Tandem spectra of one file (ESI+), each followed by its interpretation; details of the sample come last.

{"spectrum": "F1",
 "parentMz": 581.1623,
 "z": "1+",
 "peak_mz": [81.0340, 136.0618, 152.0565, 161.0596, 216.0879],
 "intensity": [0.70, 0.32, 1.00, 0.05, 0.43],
 "assignment": ["C5H5O+", "", "", "", ""]}
Call: [M+H]+ of C20H25N10O9P; a weak lead is Nc1nc2c(ncn2C2CC(O)C(COP(=O)(O)OCC3OC(n4cnc5c(N)ncnc54)CC3O)O2)c(=O)[nH]1 or something close to it. Likely class: Purine nucleotides. (p = 0.51). RT = 7.8 min.
Ranked candidates for C20H25N10O9P [M+H]+: Nc1nc2c(ncn2C2CC(O)C(COP(=O)(O)OC3CC(n4cnc5c(N)ncnc54)OC3CO)O2)c(=O)[nH]1 0.25; Nc1nc2c(ncn2C2CC(O)C(COP(=O)(O)OCC3OC(n4cnc5c(N)ncnc54)CC3O)O2)c(=O)[nH]1 0.20; Nc1nc2c(ncn2C2CC(OP(=O)(O)OCC3OC(n4cnc5c(N)ncnc54)CC3O)C(CO)O2)c(=O)[nH]1 0.06; Nc1nc2c(ncn2C2OC(CO)CC2OP(=O)(O)OCC2OC(n3cnc4c(N)ncnc43)CC2O)c(=O)[nH]1 0.04; none of these 0.45

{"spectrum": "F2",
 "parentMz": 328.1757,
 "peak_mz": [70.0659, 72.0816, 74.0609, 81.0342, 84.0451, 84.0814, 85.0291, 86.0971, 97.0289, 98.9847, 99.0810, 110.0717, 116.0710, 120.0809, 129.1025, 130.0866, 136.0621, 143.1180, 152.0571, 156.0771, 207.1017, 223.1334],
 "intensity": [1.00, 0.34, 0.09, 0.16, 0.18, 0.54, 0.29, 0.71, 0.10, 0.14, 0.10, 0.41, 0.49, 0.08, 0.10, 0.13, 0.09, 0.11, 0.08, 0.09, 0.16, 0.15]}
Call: Fragments with one fitting formula: 156.0771 C6H10N3O2+, 120.0809 C8H10N+, 116.0710 C5H10NO2+, 99.0810 C6H11O+, 97.0289 C5H5O2+, 86.0971 C5H12N+, 85.0291 C4H5O2+, 84.0814 C5H10N+, 84.0451 C4H6NO+, 81.0342 C5H5O+, 74.0609 C3H8NO+, 72.0816 C4H10N+, 70.0659 C4H8N+. Commonly read as 86.0971 (leucine or isoleucine immonium), 84.0814 (lysine or pipecolate immonium), 84.0451 (glutamate or glutamine fragment), though other structures fit. Formula: undetermined. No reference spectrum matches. RT = 7.8 min

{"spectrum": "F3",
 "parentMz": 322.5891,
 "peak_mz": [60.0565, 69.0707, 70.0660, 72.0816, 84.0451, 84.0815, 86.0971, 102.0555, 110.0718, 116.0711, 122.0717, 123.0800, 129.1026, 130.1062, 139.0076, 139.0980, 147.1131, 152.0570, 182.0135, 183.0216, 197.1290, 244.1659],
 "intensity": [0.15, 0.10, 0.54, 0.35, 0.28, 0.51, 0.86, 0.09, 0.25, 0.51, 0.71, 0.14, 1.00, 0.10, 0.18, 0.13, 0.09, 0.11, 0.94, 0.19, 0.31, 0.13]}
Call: Fragments with one fitting formula: 122.0717 C6H8N3+, 116.0711 C5H10NO2+, 102.0555 C4H8NO2+, 86.0971 C5H12N+, 84.0815 C5H10N+, 84.0451 C4H6NO+, 72.0816 C4H10N+, 70.0660 C4H8N+, 69.0707 C5H9+. Commonly read as 86.0971 (leucine or isoleucine immonium), 84.0815 (lysine or pipecolate immonium), 84.0451 (glutamate or glutamine fragment), though other structures fit. Formula: undetermined. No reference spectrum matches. RT = 7.9 min

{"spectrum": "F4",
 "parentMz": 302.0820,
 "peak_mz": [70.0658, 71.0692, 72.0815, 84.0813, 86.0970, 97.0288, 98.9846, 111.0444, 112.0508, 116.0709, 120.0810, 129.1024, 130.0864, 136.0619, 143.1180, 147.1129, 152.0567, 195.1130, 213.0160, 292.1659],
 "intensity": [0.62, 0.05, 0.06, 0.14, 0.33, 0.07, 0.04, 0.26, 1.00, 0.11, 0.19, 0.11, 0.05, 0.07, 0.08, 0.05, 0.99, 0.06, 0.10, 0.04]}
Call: Fragments with one fitting formula: 120.0810 C8H10N+, 116.0709 C5H10NO2+, 112.0508 C4H6N3O+, 86.0970 C5H12N+, 84.0813 C5H10N+, 72.0815 C4H10N+, 70.0658 C4H8N+. Commonly read as 120.0810 (phenylalanine immonium), 86.0970 (leucine or isoleucine immonium), 70.0658 (proline immonium), though other structures fit. Formula: undetermined. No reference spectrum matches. RT = 7.9 min

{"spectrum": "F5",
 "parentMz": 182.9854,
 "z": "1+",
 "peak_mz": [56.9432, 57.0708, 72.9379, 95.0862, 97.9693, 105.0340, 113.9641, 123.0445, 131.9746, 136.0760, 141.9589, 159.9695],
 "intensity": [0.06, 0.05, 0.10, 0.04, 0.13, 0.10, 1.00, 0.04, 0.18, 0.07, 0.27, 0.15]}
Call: Reads as inorganic or metal-containing ion. (p = 0.80). RT = 7.9 min

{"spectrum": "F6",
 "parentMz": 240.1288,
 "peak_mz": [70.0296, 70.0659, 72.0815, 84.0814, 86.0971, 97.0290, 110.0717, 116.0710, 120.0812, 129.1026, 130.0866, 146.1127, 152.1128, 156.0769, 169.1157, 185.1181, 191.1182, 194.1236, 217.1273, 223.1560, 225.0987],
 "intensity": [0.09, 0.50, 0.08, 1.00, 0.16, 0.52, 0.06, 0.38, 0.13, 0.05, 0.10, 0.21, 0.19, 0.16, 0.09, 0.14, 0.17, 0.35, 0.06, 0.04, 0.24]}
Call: Mass differences fit CH2O2 to 194.1236. Fragments with one fitting formula: 86.0971 C5H12N+, 84.0814 C5H10N+, 72.0815 C4H10N+, 70.0659 C4H8N+. Commonly read as 86.0971 (leucine or isoleucine immonium), 84.0814 (lysine or pipecolate immonium), 70.0659 (proline immonium), though other structures fit. Formula: undetermined. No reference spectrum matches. RT = 7.8 min

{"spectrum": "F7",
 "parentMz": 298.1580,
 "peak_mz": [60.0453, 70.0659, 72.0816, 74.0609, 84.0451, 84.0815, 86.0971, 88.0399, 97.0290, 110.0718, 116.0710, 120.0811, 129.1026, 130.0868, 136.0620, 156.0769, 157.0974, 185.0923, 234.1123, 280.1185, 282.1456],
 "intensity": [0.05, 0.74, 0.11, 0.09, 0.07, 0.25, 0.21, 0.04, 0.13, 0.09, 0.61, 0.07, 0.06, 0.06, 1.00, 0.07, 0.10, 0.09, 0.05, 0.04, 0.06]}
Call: Fragments with one fitting formula: 156.0769 C6H10N3O2+, 120.0811 C8H10N+, 116.0710 C5H10NO2+, 97.0290 C5H5O2+, 86.0971 C5H12N+, 84.0815 C5H10N+, 84.0451 C4H6NO+, 74.0609 C3H8NO+, 72.0816 C4H10N+, 70.0659 C4H8N+. Commonly read as 86.0971 (leucine or isoleucine immonium), 84.0815 (lysine or pipecolate immonium), 70.0659 (proline immonium), though other structures fit. Formula: undetermined. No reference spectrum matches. RT = 7.8 min

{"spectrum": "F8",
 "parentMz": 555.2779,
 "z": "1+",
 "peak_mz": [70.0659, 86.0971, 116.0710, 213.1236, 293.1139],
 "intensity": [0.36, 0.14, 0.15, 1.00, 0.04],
 "assignment": ["C4H8N+", "C5H12N+", "C5H10NO2+", "C10H17N2O3+", "C14H17N2O5+"]}
Call: Best ion formula, uncertain: C24H39N6O9+. (p = 0.89). RT = 7.8 min

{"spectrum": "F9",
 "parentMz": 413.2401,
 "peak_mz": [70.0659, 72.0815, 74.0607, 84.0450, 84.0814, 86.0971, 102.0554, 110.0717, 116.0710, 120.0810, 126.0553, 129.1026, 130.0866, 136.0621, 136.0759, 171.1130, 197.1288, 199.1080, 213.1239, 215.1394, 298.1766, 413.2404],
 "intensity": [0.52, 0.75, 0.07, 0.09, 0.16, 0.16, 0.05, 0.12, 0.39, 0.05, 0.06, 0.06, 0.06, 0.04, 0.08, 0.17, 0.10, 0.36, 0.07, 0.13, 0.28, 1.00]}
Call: Fragments with one fitting formula: 120.0810 C8H10N+, 116.0710 C5H10NO2+, 102.0554 C4H8NO2+, 86.0971 C5H12N+, 84.0814 C5H10N+, 84.0450 C4H6NO+, 74.0607 C3H8NO+, 72.0815 C4H10N+, 70.0659 C4H8N+. Commonly read as 86.0971 (leucine or isoleucine immonium), 84.0814 (lysine or pipecolate immonium), 70.0659 (proline immonium), though other structures fit. Ranked ion formulas (unconfirmed): C19H33N4O6+ 0.45. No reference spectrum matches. RT = 7.9 min

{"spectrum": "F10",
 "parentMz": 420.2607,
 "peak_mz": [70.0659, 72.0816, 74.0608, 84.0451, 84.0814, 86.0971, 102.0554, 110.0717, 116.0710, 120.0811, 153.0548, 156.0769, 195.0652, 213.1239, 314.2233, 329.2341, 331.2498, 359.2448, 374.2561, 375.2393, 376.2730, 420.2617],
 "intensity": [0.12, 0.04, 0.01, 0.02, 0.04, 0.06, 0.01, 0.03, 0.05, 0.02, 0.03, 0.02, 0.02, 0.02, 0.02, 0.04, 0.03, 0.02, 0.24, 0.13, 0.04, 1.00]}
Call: Mass differences fit CO2 to 376.2730, CH3NO to 375.2393, CH2O2 to 374.2561. Ranked ion formulas (unconfirmed): C20H38NO8+ 0.73; C21H34N5O4+ 0.26. Assuming C20H38NO8+: peaks explained: 376.2730 C19H38NO6+, 375.2393 C19H35O7+, 374.2561 C19H36NO6+, 359.2448 C19H35O6+, 331.2498 C18H35O5+, 329.2341 C18H33O5+, 195.0652 C10H11O4+, 153.0548 C8H9O3+, 120.0811 C8H10N+, 116.0710 C5H10NO2+, 102.0554 C4H8NO2+, 86.0971 C5H12N+, 84.0814 C5H10N+, 84.0451 C4H6NO+, 74.0608 C3H8NO+, 72.0816 C4H10N+, 70.0659 C4H8N+. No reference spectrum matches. RT = 7.9 min

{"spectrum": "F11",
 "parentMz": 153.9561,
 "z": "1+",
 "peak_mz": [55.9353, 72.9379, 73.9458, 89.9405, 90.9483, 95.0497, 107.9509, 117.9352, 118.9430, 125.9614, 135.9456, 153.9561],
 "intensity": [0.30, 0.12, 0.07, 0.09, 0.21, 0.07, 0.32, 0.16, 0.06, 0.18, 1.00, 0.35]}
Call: Reads as inorganic or metal-containing ion. (p = 0.80). RT = 7.8 min

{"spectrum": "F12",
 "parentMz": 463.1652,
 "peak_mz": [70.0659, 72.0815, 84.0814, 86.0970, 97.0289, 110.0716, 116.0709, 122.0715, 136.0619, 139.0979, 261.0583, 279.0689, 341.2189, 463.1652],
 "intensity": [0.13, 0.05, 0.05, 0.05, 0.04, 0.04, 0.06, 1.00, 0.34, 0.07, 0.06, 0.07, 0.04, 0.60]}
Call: Fragments with one fitting formula: 139.0979 C6H11N4+, 122.0715 C6H8N3+, 116.0709 C5H10NO2+, 86.0970 C5H12N+, 72.0815 C4H10N+, 70.0659 C4H8N+. Ranked ion formulas (unconfirmed): C21H27N4O6S+ 0.39. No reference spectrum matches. RT = 7.8 min

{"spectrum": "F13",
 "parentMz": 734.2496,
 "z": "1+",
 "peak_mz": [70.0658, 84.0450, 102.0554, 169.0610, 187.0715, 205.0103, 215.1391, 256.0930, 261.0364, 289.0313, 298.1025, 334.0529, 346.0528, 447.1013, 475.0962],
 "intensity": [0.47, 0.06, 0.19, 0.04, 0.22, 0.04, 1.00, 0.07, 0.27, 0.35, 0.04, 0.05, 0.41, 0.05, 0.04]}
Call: Fragments with one fitting formula: 102.0554 C4H8NO2+, 84.0450 C4H6NO+, 70.0658 C4H8N+. Commonly read as 70.0658 (proline immonium), though other structures fit. Formula: undetermined. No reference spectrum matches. RT = 7.8 min

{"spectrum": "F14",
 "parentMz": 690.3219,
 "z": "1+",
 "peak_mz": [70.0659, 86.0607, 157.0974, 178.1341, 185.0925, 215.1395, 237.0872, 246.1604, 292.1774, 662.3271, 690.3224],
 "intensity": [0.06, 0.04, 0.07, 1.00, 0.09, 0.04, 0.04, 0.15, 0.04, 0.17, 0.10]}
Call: Mass differences fit CO to 662.3271. Fragments with one fitting formula: 70.0659 C4H8N+. Formula: undetermined. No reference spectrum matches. RT = 7.8 min

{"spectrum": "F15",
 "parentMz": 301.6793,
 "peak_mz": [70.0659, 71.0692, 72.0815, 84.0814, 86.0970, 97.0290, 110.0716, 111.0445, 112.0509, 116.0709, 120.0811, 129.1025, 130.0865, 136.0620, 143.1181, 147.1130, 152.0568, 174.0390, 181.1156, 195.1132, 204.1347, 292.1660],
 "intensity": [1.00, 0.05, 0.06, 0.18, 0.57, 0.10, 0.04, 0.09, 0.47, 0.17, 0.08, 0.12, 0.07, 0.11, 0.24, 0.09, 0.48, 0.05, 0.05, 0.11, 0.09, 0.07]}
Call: Fragments with one fitting formula: 97.0290 C5H5O2+, 86.0970 C5H12N+, 84.0814 C5H10N+, 72.0815 C4H10N+, 70.0659 C4H8N+. Commonly read as 86.0970 (leucine or isoleucine immonium), 84.0814 (lysine or pipecolate immonium), 70.0659 (proline immonium), though other structures fit. Formula: undetermined. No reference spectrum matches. RT = 7.9 min

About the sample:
Organism: Mus musculus
Mass spectrometer: Q-Exactive
Study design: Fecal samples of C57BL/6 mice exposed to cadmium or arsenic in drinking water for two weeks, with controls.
Sample metadata: method: nanoLC Q-Exactive positive DDA; time: 2 weeks exposure; material: feces; medium: drinking water; strain: C57BL/6
Dataset: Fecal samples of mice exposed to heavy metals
